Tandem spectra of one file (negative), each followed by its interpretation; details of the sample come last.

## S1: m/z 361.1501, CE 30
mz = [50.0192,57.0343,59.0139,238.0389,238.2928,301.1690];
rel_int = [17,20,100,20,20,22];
annotation = ["","C3H5O-","C2H3O2-","","",""]
Call: Best ion formula, uncertain: C16H25O9-. This scan alone may not settle the call. Confidence 0.86. The spectrum may be mixed. Eluted at 4.6 min.

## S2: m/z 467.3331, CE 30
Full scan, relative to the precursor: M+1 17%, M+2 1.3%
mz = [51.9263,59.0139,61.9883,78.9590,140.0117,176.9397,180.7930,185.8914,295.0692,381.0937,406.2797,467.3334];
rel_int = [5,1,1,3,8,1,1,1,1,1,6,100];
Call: Best ion formula, uncertain: C23H49NO6P-. The selected precursor is its M+1 isotope peak. Eluted at 4.6 min.

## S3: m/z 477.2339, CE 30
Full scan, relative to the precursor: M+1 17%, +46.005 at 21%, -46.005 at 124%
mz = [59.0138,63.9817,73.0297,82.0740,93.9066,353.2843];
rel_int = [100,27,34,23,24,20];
annotation = ["C2H3O2-","","C3H5O2-","","",""]
Call: Best ion formula, uncertain: C22H37O11-. This scan alone may not settle the call. Confidence 0.83. Eluted at 4.6 min.

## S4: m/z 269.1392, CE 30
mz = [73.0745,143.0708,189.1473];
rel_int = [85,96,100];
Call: Best ion formula, uncertain: C14H21O5-. The spectrum may be mixed. Eluted at 4.6 min.

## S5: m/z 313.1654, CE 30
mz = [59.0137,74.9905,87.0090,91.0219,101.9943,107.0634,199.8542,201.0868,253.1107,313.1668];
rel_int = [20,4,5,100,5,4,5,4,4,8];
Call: Best ion formula, uncertain: C16H25O6-. This scan alone may not settle the call. Much of the strong signal is not assigned to this ion. The spectrum may be mixed. Eluted at 4.6 min.

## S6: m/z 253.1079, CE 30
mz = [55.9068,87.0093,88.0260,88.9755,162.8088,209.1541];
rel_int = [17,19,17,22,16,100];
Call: The ion is C13H17O5-. This ion alone may not settle the call. The spectrum may be mixed. Eluted at 4.6 min.

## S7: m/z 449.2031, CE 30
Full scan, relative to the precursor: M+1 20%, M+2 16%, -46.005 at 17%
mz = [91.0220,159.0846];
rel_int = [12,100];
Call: Best ion formula, uncertain: C20H33O11-. This ion alone may not settle the call. Much of the strong signal is not assigned to this ion. Eluted at 4.6 min.

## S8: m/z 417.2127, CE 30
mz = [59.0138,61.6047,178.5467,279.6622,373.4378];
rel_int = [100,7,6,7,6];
annotation = ["C2H3O2-","","","",""]
Call: The ion is C20H33O9-. This scan alone may not settle the call. Confidence 0.95. The spectrum may be mixed. Eluted at 4.6 min.

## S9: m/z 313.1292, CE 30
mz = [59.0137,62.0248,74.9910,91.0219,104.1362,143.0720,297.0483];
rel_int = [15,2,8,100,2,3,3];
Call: The ion is C15H21O7-. This ion alone may not settle the call. Much of the strong signal is not assigned to this ion. The spectrum may be mixed. Eluted at 4.6 min.

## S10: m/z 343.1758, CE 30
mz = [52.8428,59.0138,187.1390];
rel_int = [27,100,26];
annotation = ["","C2H3O2-",""]
Call: The ion is C17H27O7-. This scan alone may not settle the call. Confidence 0.97. The spectrum may be mixed. Eluted at 4.6 min.

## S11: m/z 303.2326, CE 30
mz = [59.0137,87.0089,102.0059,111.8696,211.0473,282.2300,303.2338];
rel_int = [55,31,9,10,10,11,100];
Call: Best ion formula, uncertain: C20H31O2-. The spectrum may be mixed. Eluted at 4.6 min.

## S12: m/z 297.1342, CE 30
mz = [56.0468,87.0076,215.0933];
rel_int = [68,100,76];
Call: Best ion formula, uncertain: C15H21O6-. This scan alone may not settle the call. The spectrum may be mixed. Eluted at 4.6 min.

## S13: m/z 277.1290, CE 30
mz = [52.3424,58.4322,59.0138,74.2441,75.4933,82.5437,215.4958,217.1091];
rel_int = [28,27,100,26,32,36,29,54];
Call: The ion is C12H21O7-. The spectrum may be mixed. Eluted at 4.6 min.

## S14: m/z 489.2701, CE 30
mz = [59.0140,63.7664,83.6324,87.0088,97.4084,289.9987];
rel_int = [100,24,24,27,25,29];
annotation = ["C2H3O2-","","","C3H3O3-","",""]
Call: Best ion formula, uncertain: C24H41O10-. This ion alone may not settle the call. Confidence 0.78. The spectrum may be mixed. Eluted at 4.6 min.

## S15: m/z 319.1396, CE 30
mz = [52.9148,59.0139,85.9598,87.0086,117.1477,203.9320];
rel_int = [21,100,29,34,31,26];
annotation = ["","C2H3O2-","","C3H3O3-","",""]
Call: Best ion formula, uncertain: C14H23O8-. Confidence 0.65. The spectrum may be mixed. Eluted at 4.6 min.

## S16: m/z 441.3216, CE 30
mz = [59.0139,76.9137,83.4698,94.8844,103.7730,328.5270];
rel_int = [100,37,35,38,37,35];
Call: Best ion formula, uncertain: C25H45O6-. Much of the strong signal is not assigned to this ion. The spectrum may be mixed. Eluted at 4.6 min.

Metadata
Sample origin: Caenorhabditis elegans
Instrument: Thermo Orbitrap ID-X Tribrid
Study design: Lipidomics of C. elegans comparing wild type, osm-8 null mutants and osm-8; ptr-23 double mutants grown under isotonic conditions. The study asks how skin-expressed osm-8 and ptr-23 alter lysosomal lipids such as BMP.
Run details: method: negative mode lipidomics, C18; genotype: osm-8(dr170) mutant; material: whole worms (day 1 adults); medium: NGM plates with OP50, 51 mM NaCl; time: day 1 adult
Study: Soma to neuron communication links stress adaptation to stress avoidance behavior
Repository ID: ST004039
